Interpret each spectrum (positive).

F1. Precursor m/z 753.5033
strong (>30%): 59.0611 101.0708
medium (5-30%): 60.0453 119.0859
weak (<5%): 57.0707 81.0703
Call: Low-mass fragments fit 119.0859 C9H11+, 101.0708 C4H9N2O+, 59.0611 C2H7N2+.

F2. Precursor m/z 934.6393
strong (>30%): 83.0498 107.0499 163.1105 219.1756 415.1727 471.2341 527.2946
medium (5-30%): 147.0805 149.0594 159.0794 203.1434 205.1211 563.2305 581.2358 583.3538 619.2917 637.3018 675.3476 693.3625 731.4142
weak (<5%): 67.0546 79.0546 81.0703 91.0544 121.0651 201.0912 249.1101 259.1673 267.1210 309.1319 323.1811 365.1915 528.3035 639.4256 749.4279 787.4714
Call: Tentative composition C56H88NO10+. Estimated probability 0.89.

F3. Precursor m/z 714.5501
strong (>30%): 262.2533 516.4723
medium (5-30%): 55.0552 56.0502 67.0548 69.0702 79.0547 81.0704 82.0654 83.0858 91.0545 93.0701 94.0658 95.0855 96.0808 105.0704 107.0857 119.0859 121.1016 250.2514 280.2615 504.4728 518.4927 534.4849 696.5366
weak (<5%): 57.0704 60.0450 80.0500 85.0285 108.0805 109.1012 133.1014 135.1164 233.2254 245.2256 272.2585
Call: Tentatively the lipid HexCer 34:2;O3 (C40H75NO9, [M+H]+). Estimated probability 0.61.

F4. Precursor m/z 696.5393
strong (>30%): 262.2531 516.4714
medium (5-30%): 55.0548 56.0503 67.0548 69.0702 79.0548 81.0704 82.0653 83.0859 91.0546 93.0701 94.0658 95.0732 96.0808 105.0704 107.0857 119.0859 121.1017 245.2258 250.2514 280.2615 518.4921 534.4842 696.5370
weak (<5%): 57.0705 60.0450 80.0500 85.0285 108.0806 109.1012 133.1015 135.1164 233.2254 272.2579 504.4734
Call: Tentatively the lipid HexCer 34:3;O2 (C40H73NO8, [M+H]+). Estimated probability 0.55.

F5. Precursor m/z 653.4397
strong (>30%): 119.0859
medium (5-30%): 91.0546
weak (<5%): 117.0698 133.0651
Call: Tentative composition C40H61O7+. Another ion of the same compound would help confirm this. Estimated probability 0.73.

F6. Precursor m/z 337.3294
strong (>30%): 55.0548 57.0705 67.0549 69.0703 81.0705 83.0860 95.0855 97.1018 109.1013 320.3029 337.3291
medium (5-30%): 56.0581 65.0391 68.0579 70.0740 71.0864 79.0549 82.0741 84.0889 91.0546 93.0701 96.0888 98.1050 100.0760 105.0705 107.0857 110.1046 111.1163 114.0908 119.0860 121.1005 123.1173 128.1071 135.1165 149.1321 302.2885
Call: Losses from the precursor: NH3 to 320.3029. Low-mass fragments fit 81.0705 C6H9+, 69.0703 C5H9+, 55.0548 C4H7+. Candidate ion formulas, none certain: C18H42N4Na+ (score 0.22, explains 79%).

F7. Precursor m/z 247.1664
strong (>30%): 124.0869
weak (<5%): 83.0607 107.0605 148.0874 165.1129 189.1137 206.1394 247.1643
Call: Tentative composition C12H19N6+. Estimated probability 0.74.

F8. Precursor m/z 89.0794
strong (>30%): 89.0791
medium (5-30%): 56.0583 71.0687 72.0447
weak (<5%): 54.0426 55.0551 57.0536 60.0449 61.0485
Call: Losses from the precursor: H2O to 71.0687.
